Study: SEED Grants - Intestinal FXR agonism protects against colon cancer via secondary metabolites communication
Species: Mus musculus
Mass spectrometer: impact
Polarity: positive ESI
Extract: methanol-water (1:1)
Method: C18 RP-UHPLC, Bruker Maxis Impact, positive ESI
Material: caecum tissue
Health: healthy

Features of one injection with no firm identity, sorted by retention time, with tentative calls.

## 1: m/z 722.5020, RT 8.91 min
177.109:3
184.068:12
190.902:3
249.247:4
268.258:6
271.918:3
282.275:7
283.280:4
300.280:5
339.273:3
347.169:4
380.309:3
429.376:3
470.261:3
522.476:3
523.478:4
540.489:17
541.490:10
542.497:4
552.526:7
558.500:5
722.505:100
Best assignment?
No formula scored well. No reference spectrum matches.

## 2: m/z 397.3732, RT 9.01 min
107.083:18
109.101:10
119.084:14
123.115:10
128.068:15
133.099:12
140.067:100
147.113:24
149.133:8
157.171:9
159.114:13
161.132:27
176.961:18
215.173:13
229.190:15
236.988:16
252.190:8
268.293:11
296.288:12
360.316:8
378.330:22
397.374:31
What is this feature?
Small ions: 157.171 C9H21N2+, 149.133 C11H17+, 147.113 C6H15N2O2+, 109.101 C8H13+. No formula scored well. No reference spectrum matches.

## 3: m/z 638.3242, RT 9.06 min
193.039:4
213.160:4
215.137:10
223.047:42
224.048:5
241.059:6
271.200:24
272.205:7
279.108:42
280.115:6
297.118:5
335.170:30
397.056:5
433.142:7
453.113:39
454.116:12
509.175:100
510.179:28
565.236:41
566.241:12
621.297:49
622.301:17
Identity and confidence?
Neutral losses: NH3 to 621.297. Formula candidates: C33H49N3NaO6S+ (93% of fragment height). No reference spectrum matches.

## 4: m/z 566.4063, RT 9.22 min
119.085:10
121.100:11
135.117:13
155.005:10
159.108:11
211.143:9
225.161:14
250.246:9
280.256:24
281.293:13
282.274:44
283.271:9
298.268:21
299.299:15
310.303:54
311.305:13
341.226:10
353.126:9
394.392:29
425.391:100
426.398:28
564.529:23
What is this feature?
Small ions: 135.117 C10H15+, 119.085 C9H11+. No formula scored well. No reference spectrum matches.

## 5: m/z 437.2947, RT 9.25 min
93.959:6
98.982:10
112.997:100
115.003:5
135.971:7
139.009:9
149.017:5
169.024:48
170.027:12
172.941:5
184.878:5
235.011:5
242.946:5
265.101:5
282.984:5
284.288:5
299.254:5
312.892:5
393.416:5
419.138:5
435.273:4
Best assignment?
Small ions: 169.024 C6H5N2O4+, 115.003 C4H3O4+. No formula scored well. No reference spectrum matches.

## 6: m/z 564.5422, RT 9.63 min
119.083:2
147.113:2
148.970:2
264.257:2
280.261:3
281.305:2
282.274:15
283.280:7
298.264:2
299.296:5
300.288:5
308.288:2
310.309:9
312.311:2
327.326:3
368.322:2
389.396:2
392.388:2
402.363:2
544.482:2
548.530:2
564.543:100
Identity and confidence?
Small ions: 147.113 C6H15N2O2+. No formula scored well. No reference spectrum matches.

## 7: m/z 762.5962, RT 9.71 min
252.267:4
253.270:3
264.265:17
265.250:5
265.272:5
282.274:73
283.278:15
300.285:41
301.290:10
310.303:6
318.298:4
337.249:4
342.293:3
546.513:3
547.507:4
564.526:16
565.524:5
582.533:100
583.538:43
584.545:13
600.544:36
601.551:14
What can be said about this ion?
Neutral losses: C6H10O5 to 600.544, C6H12O6 to 582.533. No formula scored well. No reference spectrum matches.

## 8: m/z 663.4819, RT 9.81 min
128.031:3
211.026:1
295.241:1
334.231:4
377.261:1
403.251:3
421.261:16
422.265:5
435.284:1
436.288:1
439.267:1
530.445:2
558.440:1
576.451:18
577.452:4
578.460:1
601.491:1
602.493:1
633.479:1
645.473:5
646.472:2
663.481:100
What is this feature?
Neutral losses: H2O to 645.473. Formula candidates: C38H64N4NaO4+ (87% of fragment height). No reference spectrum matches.
